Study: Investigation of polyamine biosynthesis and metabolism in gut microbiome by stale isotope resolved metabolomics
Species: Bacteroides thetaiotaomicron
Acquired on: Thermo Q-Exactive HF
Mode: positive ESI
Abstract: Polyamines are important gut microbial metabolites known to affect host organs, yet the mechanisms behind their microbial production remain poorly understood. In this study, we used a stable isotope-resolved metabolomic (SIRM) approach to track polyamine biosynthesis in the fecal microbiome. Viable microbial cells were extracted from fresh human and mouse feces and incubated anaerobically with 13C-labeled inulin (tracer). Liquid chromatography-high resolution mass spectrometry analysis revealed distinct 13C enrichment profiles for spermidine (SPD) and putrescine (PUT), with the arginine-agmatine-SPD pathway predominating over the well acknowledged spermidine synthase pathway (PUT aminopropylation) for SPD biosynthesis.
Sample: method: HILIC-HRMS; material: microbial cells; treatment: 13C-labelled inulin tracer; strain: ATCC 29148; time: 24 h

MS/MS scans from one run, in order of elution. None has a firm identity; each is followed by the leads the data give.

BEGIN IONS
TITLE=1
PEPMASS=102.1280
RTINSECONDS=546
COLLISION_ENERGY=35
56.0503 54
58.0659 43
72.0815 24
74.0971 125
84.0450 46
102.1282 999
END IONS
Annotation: Tentatively Triethylamine, CCN(CC)CC (C6H15N, [M+H]+). Class: Organonitrogen compounds.
Structure candidates for C6H15N [M+H]+, most likely first: Triethylamine, CCN(CC)CC (0.53); none of these (0.47)
Annotated peaks: m/z 58.0659 C3H8N+ loss of C3H8; m/z 72.0815 C4H10N+ loss of C2H6; m/z 74.0971 C4H12N+ loss of C2H4; m/z 102.1282 C6H16N+ precursor

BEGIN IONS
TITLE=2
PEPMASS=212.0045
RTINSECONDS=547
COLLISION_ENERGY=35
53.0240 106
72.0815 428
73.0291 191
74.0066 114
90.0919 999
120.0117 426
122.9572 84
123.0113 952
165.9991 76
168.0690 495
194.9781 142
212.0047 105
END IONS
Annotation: Best ion formula, uncertain: C5H10NO4S2+. The spectrum may be mixed.
Annotated peaks: m/z 72.0815 C4H10N+ loss of CO4S2; m/z 73.0291 C3H5O2+ loss of C2H5NO2S2; m/z 74.0066 C2H4NS+ loss of C3H6O4S; m/z 120.0117 C3H6NO2S+ loss of C2H4O2S; m/z 122.9572 C2H3O2S2+ loss of C3H7NO2; m/z 123.0113 C3H7O3S+ loss of C2H3NOS; m/z 165.9991 C4H8NO2S2+ loss of CH2O2; m/z 194.9781 C5H7O4S2+ loss of NH3; m/z 212.0047 C5H10NO4S2+ precursor

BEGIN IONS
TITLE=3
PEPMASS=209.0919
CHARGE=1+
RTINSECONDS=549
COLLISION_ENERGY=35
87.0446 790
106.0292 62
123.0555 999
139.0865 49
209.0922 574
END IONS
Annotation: Likely 4-(3-carbamoylpyridin-1-ium-1-yl)butanoic acid, NC(=O)c1ccc[n+](CCCC(=O)O)c1 (C10H13N2O3, [M]+).
Structure candidates for C10H13N2O3 [M]+, most likely first: 4-(3-carbamoylpyridin-1-ium-1-yl)butanoic acid, NC(=O)c1ccc[n+](CCCC(=O)O)c1 (0.71); none of these (0.29)
Annotated peaks: m/z 87.0446 C4H7O2+ from *CCCC(=O)O; m/z 106.0292 C6H4NO+ loss of C4H9NO2; m/z 123.0555 C6H7N2O+ loss of C4H6O2; m/z 139.0865 C7H11N2O+ loss of C3H2O2; m/z 209.0922 C10H13N2O3+ precursor

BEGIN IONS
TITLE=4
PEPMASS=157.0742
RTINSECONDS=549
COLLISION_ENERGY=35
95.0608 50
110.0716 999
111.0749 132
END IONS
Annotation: By mass alone: 110.0716 C5H8N3+, 95.0608 C5H7N2+. Often a marker: 110.0716 (histidine immonium); isomers are possible. No confident formula. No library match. The spectrum may be mixed.

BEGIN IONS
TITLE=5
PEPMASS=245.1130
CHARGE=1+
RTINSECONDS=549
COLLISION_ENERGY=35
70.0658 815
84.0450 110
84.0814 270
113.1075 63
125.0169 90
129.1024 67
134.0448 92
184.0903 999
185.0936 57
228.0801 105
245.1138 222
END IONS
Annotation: Ion C10H17N2O5+, likely [M+H]+ of C10H16N2O5; structure open. Class: Carboxylic acids and derivatives.
Structure candidates for C10H16N2O5 [M+H]+, most likely first: Prolylglutamic acid, O=C(O)CCC(NC(=O)C1CCCN1)C(=O)O (0.49); none of these (0.51)
Annotated peaks: m/z 70.0658 C4H8N+ loss of C6H9NO5; m/z 84.0450 C4H6NO+ loss of C6H11NO4; m/z 84.0814 C5H10N+ loss of C5H7NO5; m/z 113.1075 C6H13N2+ loss of C4H4O5; m/z 129.1024 C6H13N2O+ loss of C4H4O4; m/z 134.0448 C4H8NO4+ loss of C6H9NO; m/z 245.1138 C10H17N2O5+ precursor

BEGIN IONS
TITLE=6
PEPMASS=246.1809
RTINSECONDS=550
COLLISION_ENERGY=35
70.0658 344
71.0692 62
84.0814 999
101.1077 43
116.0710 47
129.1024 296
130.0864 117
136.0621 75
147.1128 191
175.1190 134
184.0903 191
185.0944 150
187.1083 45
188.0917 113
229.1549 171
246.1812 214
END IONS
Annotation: [M+H]+ of C11H23N3O3; a weak lead is Lysylvaline, CC(C)C(NC(=O)C(N)CCCCN)C(=O)O or something close to it. Class: Carboxylic acids and derivatives.
Structure candidates for C11H23N3O3 [M+H]+, most likely first: Lysylvaline, CC(C)C(NC(=O)C(N)CCCCN)C(=O)O (0.19); none of these (0.81)
Annotated peaks: m/z 70.0658 C4H8N+ loss of C7H16N2O3; m/z 84.0814 C5H10N+ loss of C6H14N2O3; m/z 101.1077 C5H13N2+ loss of C6H11NO3; m/z 116.0710 C5H10NO2+ loss of C6H14N2O; m/z 129.1024 C6H13N2O+ loss of C5H11NO2; m/z 130.0864 C6H12NO2+ loss of C5H12N2O; m/z 147.1128 C6H15N2O2+ loss of C5H9NO; m/z 187.1083 C8H15N2O3+ loss of C3H9N; m/z 229.1549 C11H21N2O3+ loss of NH3; m/z 246.1812 C11H24N3O3+ precursor

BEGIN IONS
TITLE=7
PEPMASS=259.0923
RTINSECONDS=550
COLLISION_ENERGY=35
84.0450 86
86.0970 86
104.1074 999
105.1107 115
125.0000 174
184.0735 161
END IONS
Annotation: Composition C10H15N2O6+; not identified further. The spectrum may be mixed.

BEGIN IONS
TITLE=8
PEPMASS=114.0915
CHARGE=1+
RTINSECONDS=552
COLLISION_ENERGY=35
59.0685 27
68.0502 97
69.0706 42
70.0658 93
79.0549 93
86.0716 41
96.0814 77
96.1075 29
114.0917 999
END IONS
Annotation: Ion C6H12NO+, likely [M+H]+ of C6H11NO; structure open.
Structure candidates for C6H13NO2 [M+H-H2O]+, most likely first: Aminocaproic acid, NCCCCCC(=O)O (0.08); Leucine, CC(C)CC(N)C(=O)O (0.03); none of these (0.89)
Annotated peaks: m/z 68.0502 C4H6N+ loss of C2H6O; m/z 69.0706 C5H9+ loss of CH3NO; m/z 70.0658 C4H8N+ loss of C2H4O; m/z 79.0549 C6H7+ loss of H2O + NH3; m/z 96.0814 C6H10N+ loss of H2O; m/z 114.0917 C6H12NO+ precursor

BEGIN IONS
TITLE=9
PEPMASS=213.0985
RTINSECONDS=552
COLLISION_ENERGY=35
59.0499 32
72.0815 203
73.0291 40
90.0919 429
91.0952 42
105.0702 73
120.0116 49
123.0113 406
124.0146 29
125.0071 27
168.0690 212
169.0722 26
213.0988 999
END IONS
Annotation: Composition C7H18NO4S+; not identified further. Class: Organic sulfonic acids and derivatives. What was isolated is the M+1 isotope of that ion.

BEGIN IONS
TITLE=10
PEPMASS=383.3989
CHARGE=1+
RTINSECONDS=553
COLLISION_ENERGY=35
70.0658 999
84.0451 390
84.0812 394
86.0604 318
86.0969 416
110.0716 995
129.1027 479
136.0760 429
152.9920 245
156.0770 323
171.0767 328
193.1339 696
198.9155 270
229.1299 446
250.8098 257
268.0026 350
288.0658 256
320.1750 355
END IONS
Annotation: Best ion formula, uncertain: C24H51N2O+. This ion alone may not settle the call.

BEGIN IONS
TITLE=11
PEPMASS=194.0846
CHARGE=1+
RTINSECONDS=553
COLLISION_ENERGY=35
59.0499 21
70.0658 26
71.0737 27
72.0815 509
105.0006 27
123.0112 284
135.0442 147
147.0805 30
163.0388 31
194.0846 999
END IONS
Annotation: Best ion formula, uncertain: C7H16NO3S+.
Annotated peaks: m/z 59.0499 C3H7O+ loss of C4H9NO2S; m/z 70.0658 C4H8N+ loss of C3H8O3S; m/z 72.0815 C4H10N+ loss of C3H6O3S; m/z 105.0006 C3H5O2S+ loss of C4H11NO; m/z 123.0112 C3H7O3S+ loss of C4H9N; m/z 194.0846 C7H16NO3S+ precursor

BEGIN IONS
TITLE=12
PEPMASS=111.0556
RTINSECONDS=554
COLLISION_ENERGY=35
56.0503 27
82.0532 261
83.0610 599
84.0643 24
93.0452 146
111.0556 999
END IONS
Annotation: Likely Imidazole-4-acetaldehyde, O=CCc1c[nH]cn1 (C5H6N2O, [M+H]+). Class: Azoles.
Structure candidates for C5H6N2O [M+H]+, most likely first: Imidazole-4-acetaldehyde, O=CCc1c[nH]cn1 (0.80); none of these (0.20)
Annotated peaks: m/z 56.0503 C3H6N+ loss of C2HNO; m/z 83.0610 C4H7N2+ loss of CO; m/z 93.0452 C5H5N2+ loss of H2O; m/z 111.0556 C5H7N2O+ precursor

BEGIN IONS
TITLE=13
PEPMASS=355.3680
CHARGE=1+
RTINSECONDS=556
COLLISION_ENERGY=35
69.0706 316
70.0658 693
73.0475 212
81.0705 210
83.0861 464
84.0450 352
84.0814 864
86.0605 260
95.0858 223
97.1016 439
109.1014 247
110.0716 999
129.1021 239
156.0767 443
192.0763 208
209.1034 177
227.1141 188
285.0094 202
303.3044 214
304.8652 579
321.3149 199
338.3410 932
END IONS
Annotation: Best ion formula, uncertain: C22H47N2O+. This scan alone may not settle the call.

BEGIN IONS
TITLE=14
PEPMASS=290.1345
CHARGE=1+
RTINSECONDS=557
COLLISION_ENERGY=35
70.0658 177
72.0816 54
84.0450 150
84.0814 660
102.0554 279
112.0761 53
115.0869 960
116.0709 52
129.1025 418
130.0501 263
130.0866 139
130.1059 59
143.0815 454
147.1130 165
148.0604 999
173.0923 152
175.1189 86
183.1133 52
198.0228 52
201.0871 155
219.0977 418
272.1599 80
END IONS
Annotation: [M+H]+ of C11H19N3O6; a weak lead is Ala-Ala-Glu, CC(N)C(=O)NC(C)C(=O)NC(CCC(=O)O)C(=O)O or something close to it.
Structure candidates for C11H19N3O6 [M+H]+, most likely first: Ala-Ala-Glu, CC(N)C(=O)NC(C)C(=O)NC(CCC(=O)O)C(=O)O (0.63); none of these (0.37)
Annotated peaks: m/z 70.0658 C4H8N+; m/z 72.0816 C4H10N+; m/z 84.0450 C4H6NO+; m/z 84.0814 C5H10N+; m/z 102.0554 C4H8NO2+ loss of C7H12N2O4; m/z 112.0761 C6H10NO+ loss of C5H10N2O5; m/z 115.0869 C5H11N2O+ loss of C6H9NO5; m/z 116.0709 C5H10NO2+ loss of C6H10N2O4; m/z 129.1025 C6H13N2O+ loss of C5H7NO5; m/z 130.0501 C5H8NO3+ loss of C6H12N2O3; m/z 130.0866 C6H12NO2+ loss of C5H8N2O4; m/z 143.0815 C6H11N2O2+ loss of C5H9NO4; m/z 147.1130 C6H15N2O2+ loss of C5H5NO4; m/z 148.0604 C5H10NO4+ loss of C6H10N2O2; m/z 173.0923 C7H13N2O3+ loss of C4H7NO3; m/z 183.1133 C9H15N2O2+ loss of C2H5NO4; m/z 201.0871 C8H13N2O4+ loss of C3H7NO2; m/z 219.0977 C8H15N2O5+ loss of C3H5NO

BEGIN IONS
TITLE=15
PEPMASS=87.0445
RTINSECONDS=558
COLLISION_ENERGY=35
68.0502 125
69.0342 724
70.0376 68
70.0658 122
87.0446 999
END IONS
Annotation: Neutral losses: H2O to 69.0342. By mass alone: 69.0342 C4H5O+. No confident formula. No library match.

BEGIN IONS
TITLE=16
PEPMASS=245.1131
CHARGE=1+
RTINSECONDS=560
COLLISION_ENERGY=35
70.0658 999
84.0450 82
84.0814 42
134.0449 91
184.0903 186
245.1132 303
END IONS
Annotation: [M+H]+ of C10H16N2O5; a weak lead is Prolylglutamic acid, O=C(O)CCC(NC(=O)C1CCCN1)C(=O)O or something close to it. Class: Carboxylic acids and derivatives.
Structure candidates for C10H16N2O5 [M+H]+, most likely first: Prolylglutamic acid, O=C(O)CCC(NC(=O)C1CCCN1)C(=O)O (0.53); none of these (0.47)
Annotated peaks: m/z 70.0658 C4H8N+ loss of C6H9NO5; m/z 84.0450 C4H6NO+ loss of C6H11NO4; m/z 84.0814 C5H10N+ loss of C5H7NO5; m/z 134.0449 C4H8NO4+ loss of C6H9NO; m/z 245.1132 C10H17N2O5+ precursor

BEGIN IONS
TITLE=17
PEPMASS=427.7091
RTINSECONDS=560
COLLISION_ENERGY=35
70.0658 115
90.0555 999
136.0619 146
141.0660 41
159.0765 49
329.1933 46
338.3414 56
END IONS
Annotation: By mass alone: 136.0619 C5H6N5+, 90.0555 C3H8NO2+, 70.0658 C4H8N+. No confident formula. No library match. The spectrum may be mixed.

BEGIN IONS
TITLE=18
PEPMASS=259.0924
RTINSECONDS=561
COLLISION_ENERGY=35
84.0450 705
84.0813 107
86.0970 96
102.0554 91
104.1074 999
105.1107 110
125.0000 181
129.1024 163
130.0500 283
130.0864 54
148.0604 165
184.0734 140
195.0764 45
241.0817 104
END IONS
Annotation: Composition C10H15N2O6+; not identified further. Class: Carboxylic acids and derivatives.
Structure candidates, most likely first: PyroGlu-Glu, O=C(O)CCC(NC(=O)C1CCC(=O)N1)C(=O)O as [M+H]+ (0.18); Glu-glu, NC(CCC(=O)O)C(=O)NC(CCC(=O)O)C(=O)O as [M+H-H2O]+ (0.06); O=C(O)CCC1N=C(O)C(CCC(=O)O)N=C1O as [M+H]+ (0.05); none of these (0.71)
Annotated peaks: m/z 84.0450 C4H6NO+ loss of C6H9NO5; m/z 84.0813 C5H10N+ loss of C5H5NO6; m/z 86.0970 C5H12N+ loss of C5H3NO6; m/z 102.0554 C4H8NO2+ loss of C6H7NO4; m/z 129.1024 C6H13N2O+ loss of C4H2O5; m/z 130.0500 C5H8NO3+ loss of C5H7NO3; m/z 130.0864 C6H12NO2+ loss of C4H3NO4; m/z 148.0604 C5H10NO4+ loss of C5H5NO2; m/z 184.0734 C9H12O4+•; m/z 195.0764 C9H11N2O3+ loss of CH2O2 + H2O; m/z 241.0817 C10H13N2O5+ loss of H2O

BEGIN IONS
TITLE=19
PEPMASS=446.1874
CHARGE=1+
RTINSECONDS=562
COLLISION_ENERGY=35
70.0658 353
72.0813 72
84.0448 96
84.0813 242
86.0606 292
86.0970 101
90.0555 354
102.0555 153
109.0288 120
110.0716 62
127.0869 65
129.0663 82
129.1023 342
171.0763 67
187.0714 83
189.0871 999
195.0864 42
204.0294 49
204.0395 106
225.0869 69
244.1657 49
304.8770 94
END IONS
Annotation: By mass alone: 129.1023 C6H13N2O+, 129.0663 C5H9N2O2+, 127.0869 C6H11N2O+, 110.0716 C5H8N3+, 109.0288 C6H5O2+, 102.0555 C4H8NO2+, 90.0555 C3H8NO2+, 86.0970 C5H12N+, 86.0606 C4H8NO+, 84.0813 C5H10N+, 84.0448 C4H6NO+, 72.0813 C4H10N+. Often a marker: 84.0813 (lysine or pipecolate immonium); isomers are possible. No confident formula. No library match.

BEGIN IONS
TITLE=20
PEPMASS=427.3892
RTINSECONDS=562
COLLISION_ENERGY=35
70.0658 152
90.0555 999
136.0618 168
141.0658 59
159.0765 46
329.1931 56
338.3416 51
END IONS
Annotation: A weak lead: FA 22:1 amide of alanine, C25H47NO3, [M+NH4]+.
Annotated peaks: m/z 70.0658 C4H8N+; m/z 90.0555 C3H8NO2+; m/z 141.0658 C6H9N2O2+; m/z 159.0765 C6H11N2O3+; m/z 338.3416 C22H44NO+ loss of C3H7NO2

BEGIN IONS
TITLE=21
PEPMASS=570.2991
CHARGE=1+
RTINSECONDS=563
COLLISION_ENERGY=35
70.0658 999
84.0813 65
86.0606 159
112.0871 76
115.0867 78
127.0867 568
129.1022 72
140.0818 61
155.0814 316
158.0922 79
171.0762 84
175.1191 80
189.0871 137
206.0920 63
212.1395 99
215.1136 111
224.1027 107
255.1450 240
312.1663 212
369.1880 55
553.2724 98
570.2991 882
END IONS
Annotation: By mass alone: 155.0814 C7H11N2O2+, 140.0818 C6H10N3O+, 129.1022 C6H13N2O+, 127.0867 C6H11N2O+, 115.0867 C5H11N2O+, 112.0871 C5H10N3+, 86.0606 C4H8NO+, 84.0813 C5H10N+, 70.0658 C4H8N+. Often a marker: 70.0658 (proline immonium); isomers are possible. No confident formula. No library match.

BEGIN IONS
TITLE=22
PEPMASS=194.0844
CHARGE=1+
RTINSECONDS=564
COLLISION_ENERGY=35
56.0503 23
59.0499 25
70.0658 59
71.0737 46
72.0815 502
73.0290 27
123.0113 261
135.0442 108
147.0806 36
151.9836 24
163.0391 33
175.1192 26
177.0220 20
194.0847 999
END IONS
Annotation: Best ion formula, uncertain: C7H16NO3S+.
Annotated peaks: m/z 56.0503 C3H6N+ loss of C4H10O3S; m/z 59.0499 C3H7O+ loss of C4H9NO2S; m/z 70.0658 C4H8N+ loss of C3H8O3S; m/z 72.0815 C4H10N+ loss of C3H6O3S; m/z 73.0290 C3H5O2+ loss of C4H11NOS; m/z 123.0113 C3H7O3S+ loss of C4H9N; m/z 194.0847 C7H16NO3S+ precursor
